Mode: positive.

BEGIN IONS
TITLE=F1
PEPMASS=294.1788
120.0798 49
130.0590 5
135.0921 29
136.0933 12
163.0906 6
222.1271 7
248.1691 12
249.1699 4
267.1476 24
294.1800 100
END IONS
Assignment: Ion formula probably C15H24N3O3+. Confidence 0.79. Eluted at 216 s.
Assigned peaks: m/z 120.0798 C8H10N+ | m/z 130.0590 C4H8N3O2+ | m/z 135.0921 C8H11N2+ | m/z 294.1800 C15H24N3O3+ (precursor)

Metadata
Organism: Staphylococcus warneri
Instrument: maXis
Preparation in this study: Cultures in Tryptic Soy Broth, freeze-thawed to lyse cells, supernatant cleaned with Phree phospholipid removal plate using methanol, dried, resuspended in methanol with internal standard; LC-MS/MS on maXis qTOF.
Sample: extract: methanol; setting: healthy human skin isolate; material: bacterial culture supernatant extract; medium: Tryptic Soy Broth
Data set: Staphylococcus healthy skin isolates
Repository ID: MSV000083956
